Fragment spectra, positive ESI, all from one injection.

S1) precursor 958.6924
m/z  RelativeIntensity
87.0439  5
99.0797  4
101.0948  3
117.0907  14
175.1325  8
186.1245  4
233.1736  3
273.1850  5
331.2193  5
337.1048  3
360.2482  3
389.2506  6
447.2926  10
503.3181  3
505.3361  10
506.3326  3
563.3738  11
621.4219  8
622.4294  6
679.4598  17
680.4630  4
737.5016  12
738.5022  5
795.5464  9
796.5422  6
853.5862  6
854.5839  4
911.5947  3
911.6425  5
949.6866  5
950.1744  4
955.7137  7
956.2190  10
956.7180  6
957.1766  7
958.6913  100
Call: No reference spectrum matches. Formula: undetermined. By mass alone: 117.0907 C6H13O2+, 87.0439 C4H7O2+. Observed at 587 s.

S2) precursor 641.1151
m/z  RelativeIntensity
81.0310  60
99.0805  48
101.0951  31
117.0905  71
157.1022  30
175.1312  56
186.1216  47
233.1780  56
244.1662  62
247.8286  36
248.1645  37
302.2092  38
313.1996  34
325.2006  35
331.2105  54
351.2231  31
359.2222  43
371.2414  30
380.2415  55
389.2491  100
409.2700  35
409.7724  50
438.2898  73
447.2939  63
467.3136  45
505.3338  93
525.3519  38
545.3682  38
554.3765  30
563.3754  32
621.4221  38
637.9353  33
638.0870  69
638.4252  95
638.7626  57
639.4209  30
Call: Ion formula probably C30H25O16+. This scan alone may not settle the call. Much of the strong signal is not assigned to this ion. Observed at 587 s.

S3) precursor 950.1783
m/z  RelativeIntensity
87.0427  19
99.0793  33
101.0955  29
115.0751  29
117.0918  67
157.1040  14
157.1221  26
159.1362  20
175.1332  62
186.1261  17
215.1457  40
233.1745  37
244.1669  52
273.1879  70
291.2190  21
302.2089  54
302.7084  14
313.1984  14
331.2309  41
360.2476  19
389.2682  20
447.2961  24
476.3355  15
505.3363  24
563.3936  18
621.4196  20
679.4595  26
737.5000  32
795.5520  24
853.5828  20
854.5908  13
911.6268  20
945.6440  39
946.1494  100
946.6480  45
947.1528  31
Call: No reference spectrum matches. Formula: undetermined. By mass alone: 157.1221 C9H17O2+, 115.0751 C6H11O2+. Observed at 587 s.

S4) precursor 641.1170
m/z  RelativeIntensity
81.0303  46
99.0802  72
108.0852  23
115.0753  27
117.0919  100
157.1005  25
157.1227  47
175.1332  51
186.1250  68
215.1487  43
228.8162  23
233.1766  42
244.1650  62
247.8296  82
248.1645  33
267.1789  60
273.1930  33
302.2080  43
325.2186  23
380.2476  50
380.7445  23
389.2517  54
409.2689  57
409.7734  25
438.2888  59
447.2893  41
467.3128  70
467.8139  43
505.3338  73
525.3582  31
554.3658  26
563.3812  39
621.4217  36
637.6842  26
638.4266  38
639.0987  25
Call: Ion formula probably C30H25O16+. This scan alone may not settle the call. Much of the strong signal is not assigned to this ion. Observed at 588 s.

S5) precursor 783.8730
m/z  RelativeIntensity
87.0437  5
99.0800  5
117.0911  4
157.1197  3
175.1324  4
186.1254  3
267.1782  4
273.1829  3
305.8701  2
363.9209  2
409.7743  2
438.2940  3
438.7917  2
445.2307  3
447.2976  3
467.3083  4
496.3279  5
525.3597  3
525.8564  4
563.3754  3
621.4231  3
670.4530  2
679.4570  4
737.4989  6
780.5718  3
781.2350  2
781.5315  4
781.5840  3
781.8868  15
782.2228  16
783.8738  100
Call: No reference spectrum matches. Formula: undetermined. By mass alone: 117.0911 C6H13O2+, 87.0437 C4H7O2+. Observed at 588 s.

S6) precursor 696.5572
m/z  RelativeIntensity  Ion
76.0414  3
109.1023  3
117.0911  5  C6H13O2+
121.0997  5
133.1004  2
161.1324  3
165.1321  3
177.1248  3
187.1465  3
189.1635  5  C14H21+
191.1403  6
193.1602  3
203.1247  2
213.1659  2
219.1768  3
227.1807  3
257.2292  2
267.1842  3
323.2746  9
324.2832  2
341.2831  22  C24H37O+
365.1329  2
401.2354  3
416.3168  100  C26H42NO3+
417.2724  4
417.3202  27
418.3259  3
446.2884  2
525.3641  3
560.5132  3
648.0887  2
693.4725  3
693.5291  4
693.6039  2
694.4705  3
694.9720  2
Call: Ion formula probably C44H74NO5+. This scan alone may not settle the call. Observed at 589 s.
Chance of each structure for C44H73NO5 [M+H]+: CCCCCC=CCC=CCCCCCCCC(=O)OC1CCC2(C)C(CCC3C2CCC2(C)C(C(C)CCC(=O)NCC(=O)O)CCC32)C1 (17%) | none of these (83%)

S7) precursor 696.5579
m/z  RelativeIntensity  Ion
87.0443  14  C4H7O2+
121.1004  8  C9H13+
131.0353  5
135.1187  4
149.1339  5
158.0828  11
161.1346  9
185.1169  5  C10H17O3+
186.1216  5
227.1719  6
279.2234  4
323.2748  18
324.2740  9
341.2836  18  C24H37O+
343.2935  5
377.2513  4
380.1643  6
385.2289  4
401.2291  20
413.2579  5
416.2640  5
416.3148  100  C26H42NO3+
417.3187  45
418.3158  6
419.2553  4
441.3121  5
447.2950  5
595.3463  4
628.4140  4
661.4506  4
693.4830  5
693.5693  6
693.7413  6
694.4841  4
694.5717  5
694.6560  4
Call: Ion formula probably C44H74NO5+. Observed at 590 s.
Chance of each structure for C44H73NO5 [M+H]+: CCCCCC=CCC=CCCCCCCCC(=O)OC1CCC2(C)C(CCC3C2CCC2(C)C(C(C)CCC(=O)NCC(=O)O)CCC32)C1 (19%) | none of these (81%)

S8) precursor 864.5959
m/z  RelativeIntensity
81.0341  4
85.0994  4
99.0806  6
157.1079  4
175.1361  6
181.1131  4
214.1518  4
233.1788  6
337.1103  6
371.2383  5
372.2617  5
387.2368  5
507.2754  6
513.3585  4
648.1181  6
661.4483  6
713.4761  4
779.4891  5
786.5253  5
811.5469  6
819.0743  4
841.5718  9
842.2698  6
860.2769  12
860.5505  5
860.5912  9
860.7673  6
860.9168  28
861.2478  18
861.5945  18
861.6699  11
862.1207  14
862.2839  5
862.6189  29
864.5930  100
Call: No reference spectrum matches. Formula: undetermined. By mass alone: 157.1079 C6H13N4O+, 99.0806 C6H11O+, 81.0341 C5H5O+. Observed at 591 s.

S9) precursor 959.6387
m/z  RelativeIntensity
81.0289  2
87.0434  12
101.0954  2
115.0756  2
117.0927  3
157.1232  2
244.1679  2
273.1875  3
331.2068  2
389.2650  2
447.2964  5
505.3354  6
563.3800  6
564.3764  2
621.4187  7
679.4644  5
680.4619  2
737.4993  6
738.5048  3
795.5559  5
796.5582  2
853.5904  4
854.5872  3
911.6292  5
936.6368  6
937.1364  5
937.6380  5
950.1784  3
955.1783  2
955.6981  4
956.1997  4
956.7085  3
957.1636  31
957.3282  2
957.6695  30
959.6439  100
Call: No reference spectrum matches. Formula: undetermined. By mass alone: 115.0756 C6H11O2+, 87.0434 C4H7O2+. Observed at 593 s.

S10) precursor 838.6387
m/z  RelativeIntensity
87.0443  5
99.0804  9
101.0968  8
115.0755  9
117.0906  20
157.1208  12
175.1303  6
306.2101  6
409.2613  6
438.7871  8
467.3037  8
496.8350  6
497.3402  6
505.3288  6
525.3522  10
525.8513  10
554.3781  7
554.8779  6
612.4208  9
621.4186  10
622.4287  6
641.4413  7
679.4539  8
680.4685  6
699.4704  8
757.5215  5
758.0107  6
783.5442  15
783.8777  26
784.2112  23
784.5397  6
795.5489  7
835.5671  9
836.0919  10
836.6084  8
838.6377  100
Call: Ion formula probably C46H89NNaO10+. This ion alone may not settle the call. Observed at 593 s.

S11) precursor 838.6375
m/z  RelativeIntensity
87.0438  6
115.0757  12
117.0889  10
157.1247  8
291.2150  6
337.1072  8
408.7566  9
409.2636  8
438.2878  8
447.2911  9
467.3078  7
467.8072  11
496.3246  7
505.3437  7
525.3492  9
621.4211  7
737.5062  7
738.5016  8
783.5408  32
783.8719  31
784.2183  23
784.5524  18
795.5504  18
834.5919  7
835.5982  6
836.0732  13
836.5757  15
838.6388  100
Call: Ion formula probably C46H89NNaO10+. This ion alone may not settle the call. Much of the strong signal is not assigned to this ion. Observed at 594 s.

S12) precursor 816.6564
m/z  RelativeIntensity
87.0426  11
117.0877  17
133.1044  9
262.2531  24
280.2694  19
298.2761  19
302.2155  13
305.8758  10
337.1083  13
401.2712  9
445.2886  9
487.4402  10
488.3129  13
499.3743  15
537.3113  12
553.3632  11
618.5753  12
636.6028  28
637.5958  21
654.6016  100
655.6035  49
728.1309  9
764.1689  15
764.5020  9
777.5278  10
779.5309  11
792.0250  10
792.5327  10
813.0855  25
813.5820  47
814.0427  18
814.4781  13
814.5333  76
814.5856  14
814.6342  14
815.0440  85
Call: Ion formula probably C46H90NO10+. This scan alone may not settle the call. Observed at 594 s.

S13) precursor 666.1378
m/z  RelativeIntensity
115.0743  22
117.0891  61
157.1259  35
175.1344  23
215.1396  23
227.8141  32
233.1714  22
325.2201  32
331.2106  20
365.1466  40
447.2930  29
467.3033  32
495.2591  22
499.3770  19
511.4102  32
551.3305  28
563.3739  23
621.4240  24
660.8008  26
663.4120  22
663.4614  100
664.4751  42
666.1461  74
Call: Likely inorganic or metal-containing ion. This scan alone may not settle the call. Observed at 595 s.

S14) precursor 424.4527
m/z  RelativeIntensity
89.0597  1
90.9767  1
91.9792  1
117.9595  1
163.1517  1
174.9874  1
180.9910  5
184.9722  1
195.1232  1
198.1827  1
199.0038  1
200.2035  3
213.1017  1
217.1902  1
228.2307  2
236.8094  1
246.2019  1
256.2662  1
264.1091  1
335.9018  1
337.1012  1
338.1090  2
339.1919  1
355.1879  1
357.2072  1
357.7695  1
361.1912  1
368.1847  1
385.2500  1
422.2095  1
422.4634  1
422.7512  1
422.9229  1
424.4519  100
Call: Ion formula probably C28H58NO+. This scan alone may not settle the call. Observed at 596 s.

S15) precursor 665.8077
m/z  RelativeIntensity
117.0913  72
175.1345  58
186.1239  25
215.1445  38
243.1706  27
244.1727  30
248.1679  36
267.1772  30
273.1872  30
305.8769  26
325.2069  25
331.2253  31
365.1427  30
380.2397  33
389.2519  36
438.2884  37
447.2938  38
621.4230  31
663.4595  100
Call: Likely inorganic or metal-containing ion. This scan alone may not settle the call. Observed at 597 s.

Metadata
Source: Homo sapiens
MS platform: maXis
Material: feces
Dataset: Danone fermentation study
